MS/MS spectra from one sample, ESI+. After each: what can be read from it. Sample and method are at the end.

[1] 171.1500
56.9657 28
59.0611 4
70.0659 10 C4H8N+
72.0815 20 C4H10N+
84.0451 6 C4H6NO+
84.0815 15 C5H10N+
84.9604 60
96.0688 4
98.9759 5
100.0763 100 C5H10NO+
102.9708 9
110.0718 5
110.9758 4
115.0870 29 C5H11N2O+
125.0715 11
128.9860 8
129.1026 15 C6H13N2O+
132.9662 9
141.0874 6
143.1032 33
146.9967 11
150.9768 6
153.1026 7
158.9283 6
159.0982 4
160.9609 14
161.1137 30
171.1494 57 precursor
What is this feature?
Composition C9H19N2O+; not identified further. This scan alone may not settle the call. Estimated probability 0.98. Retention 0.3 min.

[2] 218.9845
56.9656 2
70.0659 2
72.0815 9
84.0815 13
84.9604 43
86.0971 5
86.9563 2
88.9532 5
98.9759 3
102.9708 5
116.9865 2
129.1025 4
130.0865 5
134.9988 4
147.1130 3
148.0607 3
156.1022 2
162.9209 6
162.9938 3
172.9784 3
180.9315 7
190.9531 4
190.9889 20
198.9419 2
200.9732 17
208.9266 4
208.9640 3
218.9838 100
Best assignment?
Reads as inorganic or metal-containing ion. Estimated probability 0.80. Retention 0.3 min.

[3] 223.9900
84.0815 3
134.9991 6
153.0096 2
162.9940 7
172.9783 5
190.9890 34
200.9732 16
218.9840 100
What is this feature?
Reads as metal adduct ion. Estimated probability 0.58. Retention 0.3 min.

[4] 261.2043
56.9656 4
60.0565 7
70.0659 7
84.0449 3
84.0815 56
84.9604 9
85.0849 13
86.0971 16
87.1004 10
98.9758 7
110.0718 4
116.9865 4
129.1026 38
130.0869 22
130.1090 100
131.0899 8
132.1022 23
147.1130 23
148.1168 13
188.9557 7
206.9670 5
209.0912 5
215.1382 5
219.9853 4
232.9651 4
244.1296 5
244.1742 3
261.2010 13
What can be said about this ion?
By mass alone: 86.0971 C5H12N+, 84.0815 C5H10N+, 70.0659 C4H8N+. No formula scored well. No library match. Retention 0.3 min.

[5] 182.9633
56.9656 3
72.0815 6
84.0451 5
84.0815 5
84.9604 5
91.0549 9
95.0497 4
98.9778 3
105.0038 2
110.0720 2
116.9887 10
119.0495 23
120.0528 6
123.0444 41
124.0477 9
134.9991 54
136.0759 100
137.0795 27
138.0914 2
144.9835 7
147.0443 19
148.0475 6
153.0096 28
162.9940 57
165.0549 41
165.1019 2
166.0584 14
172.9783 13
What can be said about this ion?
No formula scored well. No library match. Retention 0.3 min.

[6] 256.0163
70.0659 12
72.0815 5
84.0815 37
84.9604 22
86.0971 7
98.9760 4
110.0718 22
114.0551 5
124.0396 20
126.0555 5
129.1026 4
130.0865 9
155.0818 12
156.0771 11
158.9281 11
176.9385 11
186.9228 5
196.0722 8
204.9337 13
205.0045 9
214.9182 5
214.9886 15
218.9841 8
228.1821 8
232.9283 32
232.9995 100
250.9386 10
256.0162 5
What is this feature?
No formula scored well. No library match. Retention 0.3 min.

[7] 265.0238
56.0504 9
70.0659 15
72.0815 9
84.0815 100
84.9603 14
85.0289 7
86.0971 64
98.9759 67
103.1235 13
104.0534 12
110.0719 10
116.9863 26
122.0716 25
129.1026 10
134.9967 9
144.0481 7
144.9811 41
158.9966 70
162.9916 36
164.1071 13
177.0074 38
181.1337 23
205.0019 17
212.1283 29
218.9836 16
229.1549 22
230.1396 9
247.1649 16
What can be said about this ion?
Probably not a sample metabolite as such: calcium adduct ion, CaC7H13O8+. Estimated probability 0.52. Retention 0.4 min.

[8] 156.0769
56.9656 7
70.0659 4
70.9587 5
72.9378 2
82.0658 2
83.0611 4 C4H7N2+
84.0449 2
84.0815 5 C5H10N+
84.9603 2
93.0453 3
95.0610 6 C5H7N2+
110.0718 100 C5H8N3+
111.9849 6
116.0841 3
119.0193 4
132.9585 14
133.0349 2
138.0750 2
142.0350 4
146.9967 2
150.9691 16
156.0775 19 precursor
Identity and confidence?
Tentatively histidine, NC(Cc1c[nH]cn1)C(=O)O (C6H9N3O2, [M+H]+). Estimated probability 0.65. Retention 0.4 min.
Structure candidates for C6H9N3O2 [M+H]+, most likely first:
  histidine, NC(Cc1c[nH]cn1)C(=O)O 0.65
  none of these 0.35

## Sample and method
Source: Homo sapiens
Instrument: Q Exactive
Study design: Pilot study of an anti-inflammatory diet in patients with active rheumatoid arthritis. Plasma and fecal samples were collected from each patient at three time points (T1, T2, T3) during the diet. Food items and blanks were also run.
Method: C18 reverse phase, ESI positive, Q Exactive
Material: feces
Treatment: anti-inflammatory diet
Time: visit T1
Extract: methanol-water (1:1)
Clinical group: rheumatoid arthritis
Study: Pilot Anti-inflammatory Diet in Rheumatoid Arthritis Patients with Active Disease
